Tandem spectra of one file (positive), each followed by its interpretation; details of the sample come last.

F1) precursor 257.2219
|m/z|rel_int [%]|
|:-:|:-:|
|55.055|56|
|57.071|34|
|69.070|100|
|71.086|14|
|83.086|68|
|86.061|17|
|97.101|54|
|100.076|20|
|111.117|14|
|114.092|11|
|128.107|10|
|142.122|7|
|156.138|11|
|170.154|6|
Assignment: Low-mass fragments fit 170.154 C10H20NO+, 156.138 C9H18NO+, 142.122 C8H16NO+, 128.107 C7H14NO+, 114.092 C6H12NO+, 111.117 C8H15+, 100.076 C5H10NO+, 97.101 C7H13+, 86.061 C4H8NO+, 83.086 C6H11+, 69.070 C5H9+. Eluted at 5.9 min.

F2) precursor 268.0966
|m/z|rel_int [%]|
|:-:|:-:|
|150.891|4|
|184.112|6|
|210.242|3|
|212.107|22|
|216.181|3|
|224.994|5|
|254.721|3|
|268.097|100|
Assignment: Best ion formula, uncertain: C16H14NO3+. (p = 0.88). Eluted at 5.7 min.
Ranked candidates for C16H15NO4 [M+H-H2O]+: Coumarin 343, O=C(O)c1cc2cc3c4c(c2oc1=O)CCCN4CCC3 (0.30); not listed (0.70)
Peak formulas, by exact mass: m/z 184.112 C13H14N+ (loss of C3O3); m/z 212.107 C14H14NO+ (loss of C2O2); m/z 268.097 C16H14NO3+ precursor

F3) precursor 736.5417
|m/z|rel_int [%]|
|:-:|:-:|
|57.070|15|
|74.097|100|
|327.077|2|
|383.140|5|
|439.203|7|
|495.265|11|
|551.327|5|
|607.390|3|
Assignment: Low-mass fragments fit 74.097 C4H12N+. Ranked ion formulas (unconfirmed): C46H75NO4P+, score 0.11. Eluted at 6.2 min.

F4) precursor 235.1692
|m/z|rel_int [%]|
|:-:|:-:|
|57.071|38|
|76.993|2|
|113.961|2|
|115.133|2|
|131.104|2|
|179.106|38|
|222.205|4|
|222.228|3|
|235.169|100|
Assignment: [M+H]+ of C15H22O2; best candidate, uncertain: 3,5-Ditert-butyl-4-hydroxybenzaldehyde, CC(C)(C)c1cc(C=O)cc(C(C)(C)C)c1O. (p = 0.52). Eluted at 5.5 min.
Ranked candidates for C15H22O2 [M+H]+: 3,5-Ditert-butyl-4-hydroxybenzaldehyde, CC(C)(C)c1cc(C=O)cc(C(C)(C)C)c1O (0.52); 3,5-Di-tert-butylsalicylaldehyde, CC(C)(C)c1cc(C=O)c(O)c(C(C)(C)C)c1 (0.04); not listed (0.44)
Peak formulas, by exact mass: m/z 57.071 C4H9+; m/z 179.106 C11H15O2+ (loss of C4H8); m/z 235.169 C15H23O2+ precursor

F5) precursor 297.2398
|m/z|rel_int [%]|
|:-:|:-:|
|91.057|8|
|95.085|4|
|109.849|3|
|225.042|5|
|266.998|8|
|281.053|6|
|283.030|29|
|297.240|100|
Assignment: Reads as siloxane background ion. (p = 0.95). Eluted at 5.7 min.

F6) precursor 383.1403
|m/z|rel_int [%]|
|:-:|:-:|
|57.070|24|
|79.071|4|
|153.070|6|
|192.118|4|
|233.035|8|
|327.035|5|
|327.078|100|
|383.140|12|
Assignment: [M+H]+ of C22H23O4P; a weak lead is (2-tert-butylphenyl) diphenyl phosphate, CC(C)(C)c1ccccc1OP(=O)(Oc1ccccc1)Oc1ccccc1 or something close to it. (p = 0.51). Eluted at 6.2 min.
Ranked candidates for C22H23O4P [M+H]+: (2-tert-butylphenyl) diphenyl phosphate, CC(C)(C)c1ccccc1OP(=O)(Oc1ccccc1)Oc1ccccc1 (0.31); (4-tert-butylphenyl) diphenyl phosphate, CC(C)(C)c1ccc(OP(=O)(Oc2ccccc2)Oc2ccccc2)cc1 (0.22); not listed (0.47)
Peak formulas, by exact mass: m/z 57.070 C4H9+; m/z 153.070 C12H9+; m/z 233.035 C12H10O3P+; m/z 327.078 C18H16O4P+ (loss of C4H8); m/z 383.140 C22H24O4P+ precursor

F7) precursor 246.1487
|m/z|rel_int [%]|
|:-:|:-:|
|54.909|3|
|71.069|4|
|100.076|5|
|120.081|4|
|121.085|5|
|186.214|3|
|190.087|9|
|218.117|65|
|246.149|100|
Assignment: Best ion formula, uncertain: C15H20NO2+. (p = 0.64). Eluted at 5.4 min.
Peak formulas, by exact mass: m/z 100.076 C5H10NO+; m/z 120.081 C8H10N+; m/z 190.087 C11H12NO2+ (loss of C4H8); m/z 218.117 C13H16NO2+ (loss of C2H4); m/z 246.149 C15H20NO2+ precursor

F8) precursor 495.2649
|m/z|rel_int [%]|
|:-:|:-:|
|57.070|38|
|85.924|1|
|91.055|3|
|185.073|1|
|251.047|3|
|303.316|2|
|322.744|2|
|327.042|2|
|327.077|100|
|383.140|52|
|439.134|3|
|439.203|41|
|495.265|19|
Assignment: C30H40O4P+; most likely C30H39O4P as [M+H]+. No structure assigned. (p = 0.89). Eluted at 6.1 min.
Ranked candidates for C30H39O4P [M+H]+: tris(4-tert-butylphenyl) phosphate, CC(C)(C)c1ccc(OP(=O)(Oc2ccc(C(C)(C)C)cc2)Oc2ccc(C(C)(C)C)cc2)cc1 (0.23); Tris(tert-butylphenyl) phosphate, CC(C)(C)c1ccccc1OP(=O)(Oc1ccccc1C(C)(C)C)Oc1ccccc1C(C)(C)C (0.08); not listed (0.69)
Peak formulas, by exact mass: m/z 57.070 C4H9+; m/z 327.077 C18H16O4P+; m/z 383.140 C22H24O4P+; m/z 439.203 C26H32O4P+ (loss of C4H8); m/z 495.265 C30H40O4P+ precursor

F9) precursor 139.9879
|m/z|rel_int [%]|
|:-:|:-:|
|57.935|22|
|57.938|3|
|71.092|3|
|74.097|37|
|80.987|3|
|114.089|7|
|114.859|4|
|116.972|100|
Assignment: Reads as inorganic or metal-containing ion. A better scan would help confirm this. (p = 0.78). Eluted at 5.3 min.

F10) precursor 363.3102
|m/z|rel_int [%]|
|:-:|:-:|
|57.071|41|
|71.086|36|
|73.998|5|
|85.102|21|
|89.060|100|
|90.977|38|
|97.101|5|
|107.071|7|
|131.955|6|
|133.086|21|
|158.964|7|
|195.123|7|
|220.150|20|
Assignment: [M+H]+ of C20H42O5; a weak lead is 3,6,9,12-Tetraoxatetracosan-1-ol, CCCCCCCCCCCCOCCOCCOCCOCCO or something close to it. Likely class: Organooxygen compounds. (p = 0.59). Eluted at 5.7 min.
Ranked candidates for C20H42O5 [M+H]+: 3,6,9,12-Tetraoxatetracosan-1-ol, CCCCCCCCCCCCOCCOCCOCCOCCO (0.59); 2-[2-[2-[2-(3-methylundecoxy)ethoxy]ethoxy]ethoxy]ethanol, CCCCCCCCC(C)CCOCCOCCOCCOCCO (0.04); 2-[2-[2-[2-(5-methylundecoxy)ethoxy]ethoxy]ethoxy]ethanol, CCCCCCC(C)CCCCOCCOCCOCCOCCO (0.03); not listed (0.34)
Peak formulas, by exact mass: m/z 57.071 C4H9+; m/z 71.086 C5H11+; m/z 85.102 C6H13+; m/z 97.101 C7H13+; m/z 107.071 C4H11O3+; m/z 195.123 C8H19O5+

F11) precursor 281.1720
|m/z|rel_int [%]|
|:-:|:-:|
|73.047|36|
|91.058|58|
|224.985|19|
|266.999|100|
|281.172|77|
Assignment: Reads as siloxane background ion. (p = 0.95). Eluted at 5.6 min.

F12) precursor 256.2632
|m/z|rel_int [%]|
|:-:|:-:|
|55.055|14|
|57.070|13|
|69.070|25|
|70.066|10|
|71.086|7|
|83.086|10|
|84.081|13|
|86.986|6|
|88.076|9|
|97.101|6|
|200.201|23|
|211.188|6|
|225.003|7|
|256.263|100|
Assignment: C16H34NO+; most likely C16H33NO as [M+H]+. No structure assigned. (p = 0.79). Eluted at 5.9 min.
Peak formulas, by exact mass: m/z 55.055 C4H7+; m/z 57.070 C4H9+; m/z 69.070 C5H9+; m/z 70.066 C4H8N+; m/z 71.086 C5H11+; m/z 83.086 C6H11+; m/z 84.081 C5H10N+; m/z 88.076 C4H10NO+; m/z 97.101 C7H13+; m/z 200.201 C12H26NO+ (loss of C4H8); m/z 256.263 C16H34NO+ precursor

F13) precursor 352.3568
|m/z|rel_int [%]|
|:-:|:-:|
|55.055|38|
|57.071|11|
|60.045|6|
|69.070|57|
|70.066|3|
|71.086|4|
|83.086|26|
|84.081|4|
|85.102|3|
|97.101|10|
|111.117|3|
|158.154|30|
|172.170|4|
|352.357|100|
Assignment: C23H46NO+; most likely C23H45NO as [M+H]+. No structure assigned. (p = 0.76). Eluted at 6.2 min.
Peak formulas, by exact mass: m/z 55.055 C4H7+; m/z 57.071 C4H9+; m/z 60.045 C2H6NO+; m/z 69.070 C5H9+; m/z 70.066 C4H8N+; m/z 71.086 C5H11+; m/z 83.086 C6H11+; m/z 84.081 C5H10N+; m/z 85.102 C6H13+; m/z 97.101 C7H13+; m/z 111.117 C8H15+; m/z 158.154 C9H20NO+; m/z 172.170 C10H22NO+; m/z 352.357 C23H46NO+ precursor

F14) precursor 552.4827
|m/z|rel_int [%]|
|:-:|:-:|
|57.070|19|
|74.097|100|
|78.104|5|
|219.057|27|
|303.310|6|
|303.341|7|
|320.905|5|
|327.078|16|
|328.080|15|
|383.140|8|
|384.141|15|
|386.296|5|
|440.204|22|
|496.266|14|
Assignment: Low-mass fragments fit 74.097 C4H12N+, 57.070 C4H9+. Eluted at 5.9 min.

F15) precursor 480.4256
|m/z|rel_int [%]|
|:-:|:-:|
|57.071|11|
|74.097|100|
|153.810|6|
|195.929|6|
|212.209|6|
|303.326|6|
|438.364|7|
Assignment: Best ion formula, uncertain: C26H58NO6+. Likely class: Organooxygen compounds. (p = 0.87). Eluted at 5.7 min.
Peak formulas, by exact mass: m/z 57.071 C4H9+

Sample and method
Instrument: Q Exactive HF
Preparation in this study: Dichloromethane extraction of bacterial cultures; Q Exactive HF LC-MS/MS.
Study design: Three plant-growth-promoting Pseudomonas strains and their Tn5 mutants were extracted with dichloromethane and profiled by LC-MS/MS. The design compares mutants with wild types to identify metabolites controlled by the GacS/GacA two-component system.
Run type: pooled QC
Title: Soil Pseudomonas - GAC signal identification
